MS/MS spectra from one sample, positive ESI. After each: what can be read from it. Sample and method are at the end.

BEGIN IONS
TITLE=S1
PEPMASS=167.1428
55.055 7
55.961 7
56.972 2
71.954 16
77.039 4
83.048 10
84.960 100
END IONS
Tentative composition C11H19O+. This ion alone may not settle the call. Some main peaks are unassigned, so the spectrum may be mixed. Retention 17.9 min.

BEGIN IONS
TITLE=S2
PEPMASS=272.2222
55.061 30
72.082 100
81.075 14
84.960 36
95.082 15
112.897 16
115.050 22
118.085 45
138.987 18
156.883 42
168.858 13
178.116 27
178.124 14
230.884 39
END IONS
C15H30NO3+; most likely C15H29NO3 as [M+H]+. No structure assigned. Some main peaks are unassigned, so the spectrum may be mixed. Retention 17.8 min.

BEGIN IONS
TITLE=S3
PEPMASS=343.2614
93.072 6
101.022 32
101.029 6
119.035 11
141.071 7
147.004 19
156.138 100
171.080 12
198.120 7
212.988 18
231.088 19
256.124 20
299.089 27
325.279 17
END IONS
Small ions: 141.071 C11H9+. Retention 17.5 min.

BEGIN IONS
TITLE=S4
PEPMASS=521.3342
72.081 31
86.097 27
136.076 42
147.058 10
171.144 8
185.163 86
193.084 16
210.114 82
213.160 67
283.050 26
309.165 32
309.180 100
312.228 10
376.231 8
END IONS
Small ions: 86.097 C5H12N+, 72.081 C4H10N+. Retention 18.2 min.

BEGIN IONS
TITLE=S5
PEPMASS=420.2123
86.097 12 C5H12N+
98.058 5
119.048 4
136.075 24 C8H10NO+
157.095 19
165.053 6
183.152 16
211.145 100 C11H19N2O2+
END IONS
Tentative composition C21H30N3O6+. Confidence 0.65. Retention 18.3 min.

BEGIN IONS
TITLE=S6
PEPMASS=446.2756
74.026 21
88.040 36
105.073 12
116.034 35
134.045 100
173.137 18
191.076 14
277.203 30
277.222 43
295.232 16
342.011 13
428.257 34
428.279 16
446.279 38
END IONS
Small ions: 116.034 C4H6NO3+, 88.040 C3H6NO2+. Retention 18.1 min.

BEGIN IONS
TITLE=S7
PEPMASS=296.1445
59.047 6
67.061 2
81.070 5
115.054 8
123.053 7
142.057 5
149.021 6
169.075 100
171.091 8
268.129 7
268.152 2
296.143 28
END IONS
Small ions: 115.054 C9H7+, 81.070 C6H9+. Retention 17.8 min.

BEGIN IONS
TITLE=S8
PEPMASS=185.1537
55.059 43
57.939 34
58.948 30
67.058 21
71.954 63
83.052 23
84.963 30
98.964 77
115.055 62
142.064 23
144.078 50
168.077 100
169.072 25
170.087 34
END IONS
Tentative composition C11H21O2+. Some main peaks are unassigned, so the spectrum may be mixed. Retention 17.9 min.

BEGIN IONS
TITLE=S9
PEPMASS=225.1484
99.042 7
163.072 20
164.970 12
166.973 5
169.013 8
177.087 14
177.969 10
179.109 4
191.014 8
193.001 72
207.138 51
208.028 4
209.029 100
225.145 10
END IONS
Tentative composition C13H21O3+. This spectrum alone may not be enough to confirm it. Some main peaks are unassigned, so the spectrum may be mixed. Retention 17.9 min.

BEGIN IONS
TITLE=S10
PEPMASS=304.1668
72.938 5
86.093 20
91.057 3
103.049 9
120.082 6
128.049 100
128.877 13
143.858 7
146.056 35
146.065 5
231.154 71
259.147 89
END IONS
Candidate ion formulas, none certain: C13H26N3O3S+ (73% of fragment height). Mass differences fit CH3NO to 259.147. Small ions: 120.082 C8H10N+, 103.049 C3H7N2O2+. Retention 18.4 min.

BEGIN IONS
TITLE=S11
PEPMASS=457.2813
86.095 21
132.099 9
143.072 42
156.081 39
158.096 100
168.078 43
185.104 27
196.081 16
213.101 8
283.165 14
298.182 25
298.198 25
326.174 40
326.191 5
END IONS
Small ions: 158.096 C11H12N+, 156.081 C11H10N+. Retention 17.7 min.

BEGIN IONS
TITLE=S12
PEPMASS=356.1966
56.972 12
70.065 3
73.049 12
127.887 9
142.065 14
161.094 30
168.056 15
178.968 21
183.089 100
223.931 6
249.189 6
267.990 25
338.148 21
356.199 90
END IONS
Candidate ion formulas, none certain: C20H26N3O3+ (46% of fragment height). Small ions: 142.065 C10H8N+. Retention 18.0 min.

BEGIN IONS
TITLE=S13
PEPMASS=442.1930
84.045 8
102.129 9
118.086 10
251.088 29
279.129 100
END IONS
Small ions: 118.086 C5H12NO2+, 102.129 C6H16N+, 84.045 C4H6NO+. Retention 18.3 min.

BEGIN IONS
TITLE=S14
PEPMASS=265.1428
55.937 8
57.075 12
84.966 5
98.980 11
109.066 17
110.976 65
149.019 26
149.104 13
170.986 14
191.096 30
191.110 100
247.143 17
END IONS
Tentative composition C15H21O4+. Some main peaks are unassigned, so the spectrum may be mixed. Retention 17.8 min.

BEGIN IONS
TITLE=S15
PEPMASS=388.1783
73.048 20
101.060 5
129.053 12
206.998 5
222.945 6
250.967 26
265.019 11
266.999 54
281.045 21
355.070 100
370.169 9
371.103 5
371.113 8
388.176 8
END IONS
Reads as siloxane background ion. Confidence 0.95. Retention 17.8 min.

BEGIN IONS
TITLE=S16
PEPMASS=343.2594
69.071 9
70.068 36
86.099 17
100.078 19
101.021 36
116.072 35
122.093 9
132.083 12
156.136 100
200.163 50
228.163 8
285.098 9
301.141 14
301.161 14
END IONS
Small ions: 116.072 C5H10NO2+, 69.071 C5H9+. Retention 18.2 min.

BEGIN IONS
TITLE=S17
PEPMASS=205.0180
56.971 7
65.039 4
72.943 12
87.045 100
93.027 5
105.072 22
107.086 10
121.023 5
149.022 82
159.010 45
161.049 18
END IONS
Small ions: 87.045 C4H7O2+. Retention 17.6 min.

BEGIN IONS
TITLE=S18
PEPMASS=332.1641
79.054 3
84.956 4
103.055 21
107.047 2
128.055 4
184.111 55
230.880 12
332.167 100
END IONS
Small ions: 103.055 C8H7+, 79.054 C6H7+. Retention 18.2 min.

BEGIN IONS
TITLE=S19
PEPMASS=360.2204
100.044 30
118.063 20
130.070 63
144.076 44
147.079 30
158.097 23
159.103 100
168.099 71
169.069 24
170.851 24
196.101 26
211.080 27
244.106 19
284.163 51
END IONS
Small ions: 158.097 C11H12N+, 144.076 C5H10N3O2+. Retention 17.9 min.

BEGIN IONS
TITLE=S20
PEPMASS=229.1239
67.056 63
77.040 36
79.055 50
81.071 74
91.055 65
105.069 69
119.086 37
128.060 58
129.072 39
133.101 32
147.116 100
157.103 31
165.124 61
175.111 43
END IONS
Small ions: 133.101 C10H13+, 119.086 C9H11+, 91.055 C7H7+, 79.055 C6H7+. Retention 17.7 min.

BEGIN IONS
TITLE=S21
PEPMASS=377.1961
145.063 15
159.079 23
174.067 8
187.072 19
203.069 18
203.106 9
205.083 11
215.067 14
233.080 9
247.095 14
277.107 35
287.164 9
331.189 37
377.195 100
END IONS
Tentative composition C21H29O6+. This spectrum alone may not be enough to confirm it. Retention 18.4 min.

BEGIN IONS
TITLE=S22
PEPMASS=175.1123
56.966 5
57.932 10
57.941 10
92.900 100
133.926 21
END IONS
The ion is C12H15O+. Possibly formed in the source. Some main peaks are unassigned, so the spectrum may be mixed. Retention 17.7 min.

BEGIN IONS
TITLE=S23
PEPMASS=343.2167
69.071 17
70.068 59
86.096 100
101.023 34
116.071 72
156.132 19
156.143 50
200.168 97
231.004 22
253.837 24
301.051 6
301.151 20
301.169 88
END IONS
Mass differences fit C3H6 to 301.169. Small ions: 116.071 C5H10NO2+, 101.023 C4H5O3+, 86.096 C5H12N+, 69.071 C5H9+. Retention 18.2 min.

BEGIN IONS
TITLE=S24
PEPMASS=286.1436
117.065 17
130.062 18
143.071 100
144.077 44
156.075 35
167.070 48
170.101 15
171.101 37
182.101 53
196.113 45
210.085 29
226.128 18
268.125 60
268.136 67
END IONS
C17H20NO3+; most likely C17H19NO3 as [M+H]+. No structure assigned. Retention 18.3 min.

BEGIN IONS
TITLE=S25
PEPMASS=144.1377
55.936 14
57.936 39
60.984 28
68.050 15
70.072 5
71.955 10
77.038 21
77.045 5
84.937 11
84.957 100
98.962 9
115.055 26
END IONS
Tentative composition C8H18NO+. Some main peaks are unassigned, so the spectrum may be mixed. Retention 17.9 min.

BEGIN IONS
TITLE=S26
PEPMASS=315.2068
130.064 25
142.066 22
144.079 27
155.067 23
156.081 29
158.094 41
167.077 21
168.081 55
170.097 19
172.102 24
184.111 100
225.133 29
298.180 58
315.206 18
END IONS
C19H27N2O2+; most likely C19H26N2O2 as [M+H]+. No structure assigned. Retention 18.4 min.

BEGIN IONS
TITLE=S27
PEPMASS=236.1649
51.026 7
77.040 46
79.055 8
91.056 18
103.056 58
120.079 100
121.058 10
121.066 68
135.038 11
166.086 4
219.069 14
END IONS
Small ions: 79.055 C6H7+, 77.040 C6H5+. Retention 17.7 min.

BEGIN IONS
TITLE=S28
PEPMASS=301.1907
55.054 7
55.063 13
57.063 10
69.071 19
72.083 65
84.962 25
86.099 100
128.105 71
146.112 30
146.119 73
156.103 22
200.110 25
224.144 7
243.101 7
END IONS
Small ions: 146.119 C7H16NO2+, 69.071 C5H9+, 55.054 C4H7+. Retention 18.0 min.

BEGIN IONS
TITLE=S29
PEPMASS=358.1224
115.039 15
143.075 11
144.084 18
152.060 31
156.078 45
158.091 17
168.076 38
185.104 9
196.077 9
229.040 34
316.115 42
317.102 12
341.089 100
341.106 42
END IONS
Small ions: 115.039 C5H7O3+. Retention 17.9 min.

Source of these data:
Source given for the study: vinegar
MS platform: Agilent 5977B,  TripleTOF5600
Run details: material: commercial vinegar
Dataset: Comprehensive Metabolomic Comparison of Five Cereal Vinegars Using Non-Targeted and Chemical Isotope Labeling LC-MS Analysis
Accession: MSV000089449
